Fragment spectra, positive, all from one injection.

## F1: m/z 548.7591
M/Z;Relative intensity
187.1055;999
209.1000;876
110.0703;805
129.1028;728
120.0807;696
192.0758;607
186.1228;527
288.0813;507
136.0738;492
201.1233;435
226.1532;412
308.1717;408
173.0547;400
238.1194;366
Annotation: Formula: undetermined. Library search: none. RT = 4.1 min

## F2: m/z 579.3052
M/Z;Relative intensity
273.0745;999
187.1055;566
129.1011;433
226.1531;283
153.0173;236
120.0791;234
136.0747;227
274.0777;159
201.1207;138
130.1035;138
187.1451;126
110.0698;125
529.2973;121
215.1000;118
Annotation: Formula: undetermined. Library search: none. RT = 4.1 min

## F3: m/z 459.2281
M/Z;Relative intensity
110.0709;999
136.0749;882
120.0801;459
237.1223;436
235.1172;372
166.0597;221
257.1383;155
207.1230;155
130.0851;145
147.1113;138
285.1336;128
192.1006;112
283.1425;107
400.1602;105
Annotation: Small ions: 147.1113 C6H15N2O2+. Formula: undetermined. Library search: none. RT = 4.1 min

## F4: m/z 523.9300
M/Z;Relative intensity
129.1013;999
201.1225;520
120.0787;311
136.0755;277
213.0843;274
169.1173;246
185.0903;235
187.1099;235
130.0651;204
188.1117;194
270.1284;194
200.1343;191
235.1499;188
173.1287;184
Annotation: Small ions: 136.0755 C8H10NO+, 130.0651 C9H8N+. Formula: undetermined. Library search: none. RT = 4.1 min

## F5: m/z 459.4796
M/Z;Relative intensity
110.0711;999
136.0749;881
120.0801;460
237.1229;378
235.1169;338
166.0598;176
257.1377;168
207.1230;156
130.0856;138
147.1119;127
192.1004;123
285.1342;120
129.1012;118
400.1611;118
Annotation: Formula: undetermined. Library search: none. RT = 4.1 min

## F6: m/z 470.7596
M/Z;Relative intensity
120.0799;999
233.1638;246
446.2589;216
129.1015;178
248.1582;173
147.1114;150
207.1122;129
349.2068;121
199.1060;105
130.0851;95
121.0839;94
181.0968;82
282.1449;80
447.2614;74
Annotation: Small ions: 147.1114 C6H15N2O2+. Formula: undetermined. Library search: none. RT = 4.2 min

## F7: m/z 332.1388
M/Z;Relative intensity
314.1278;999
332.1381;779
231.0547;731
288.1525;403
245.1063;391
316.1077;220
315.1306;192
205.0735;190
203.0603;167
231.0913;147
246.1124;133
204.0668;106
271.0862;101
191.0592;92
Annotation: Ion C17H19FN3O3+, likely [M+H]+ of C17H18FN3O3; structure open. This scan alone may not settle the call. Estimated probability 0.92. RT = 4.2 min.
Assigned peaks: m/z 332.1381 C17H19FN3O3+ precursor; m/z 316.1077 C16H15FN3O3+ (loss of CH4); m/z 314.1278 C17H17FN3O2+ (loss of H2O); m/z 271.0862 C15H12FN2O2+ (loss of C2H7NO); m/z 231.0547 C12H8FN2O2+; m/z 205.0735 C14H9N2+; m/z 191.0592 C10H8FN2O+

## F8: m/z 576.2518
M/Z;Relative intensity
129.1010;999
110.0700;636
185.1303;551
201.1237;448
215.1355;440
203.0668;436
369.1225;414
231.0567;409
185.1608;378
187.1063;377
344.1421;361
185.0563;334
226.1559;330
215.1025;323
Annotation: Formula: undetermined. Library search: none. RT = 4.2 min

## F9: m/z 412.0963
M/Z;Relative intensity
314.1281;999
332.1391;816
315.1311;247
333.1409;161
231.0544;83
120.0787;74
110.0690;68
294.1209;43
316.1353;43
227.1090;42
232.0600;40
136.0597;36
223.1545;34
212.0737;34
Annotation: Likely sulfociprofloxacin, O=C(O)c1cn(C2CC2)c2cc(N3CCN(S(=O)(=O)O)CC3)c(F)cc2c1=O (C17H18FN3O6S, [M+H]+). Class: Quinolines and derivatives. Estimated probability 0.74. RT = 4.2 min.
Ranked candidates for C17H18FN3O6S [M+H]+: sulfociprofloxacin, O=C(O)c1cn(C2CC2)c2cc(N3CCN(S(=O)(=O)O)CC3)c(F)cc2c1=O 0.74; none of these 0.26
Assigned peaks: m/z 332.1391 C17H19FN3O3+ from *N1CCN(c2cc3c(cc2F)c(=O)c(C(=O)O)cn3C2CC2)CC1; m/z 314.1281 C17H17FN3O2+ (loss of H2O4S)

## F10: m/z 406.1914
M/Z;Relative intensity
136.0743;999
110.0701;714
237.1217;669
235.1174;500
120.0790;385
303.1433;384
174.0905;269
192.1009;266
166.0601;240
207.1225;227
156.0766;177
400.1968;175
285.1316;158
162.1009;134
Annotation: Small ions: 110.0701 C5H8N3+. Formula: undetermined. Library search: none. RT = 4.4 min

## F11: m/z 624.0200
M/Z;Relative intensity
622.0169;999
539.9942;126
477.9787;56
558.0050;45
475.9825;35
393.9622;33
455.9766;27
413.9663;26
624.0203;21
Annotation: Reads as inorganic or metal-containing ion. Estimated probability 0.80. RT = 4.5 min

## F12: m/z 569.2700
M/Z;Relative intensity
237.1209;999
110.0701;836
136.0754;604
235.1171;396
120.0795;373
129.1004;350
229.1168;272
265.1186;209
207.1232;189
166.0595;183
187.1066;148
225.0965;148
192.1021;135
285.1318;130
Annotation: Small ions: 110.0701 C5H8N3+. Formula: undetermined. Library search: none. RT = 4.5 min

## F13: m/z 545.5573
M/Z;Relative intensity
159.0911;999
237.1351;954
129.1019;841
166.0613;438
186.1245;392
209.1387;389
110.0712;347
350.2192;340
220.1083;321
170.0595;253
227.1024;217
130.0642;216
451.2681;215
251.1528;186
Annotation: Small ions: 130.0642 C9H8N+. Formula: undetermined. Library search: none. RT = 4.8 min

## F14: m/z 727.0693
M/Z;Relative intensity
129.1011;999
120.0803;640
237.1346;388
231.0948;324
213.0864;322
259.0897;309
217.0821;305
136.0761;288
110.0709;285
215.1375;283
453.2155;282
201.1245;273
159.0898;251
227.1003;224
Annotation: Small ions: 136.0761 C8H10NO+. Formula: undetermined. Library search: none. RT = 4.9 min

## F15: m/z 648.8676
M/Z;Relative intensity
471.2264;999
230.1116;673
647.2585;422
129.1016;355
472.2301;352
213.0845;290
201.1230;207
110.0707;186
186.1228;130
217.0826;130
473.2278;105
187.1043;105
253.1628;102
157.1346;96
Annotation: Formula: undetermined. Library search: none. RT = 4.9 min

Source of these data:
Species: Homo sapiens
Mass spectrometer: maXis
Sample: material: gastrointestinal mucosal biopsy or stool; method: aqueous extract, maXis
Dataset: Human dataset
Accession: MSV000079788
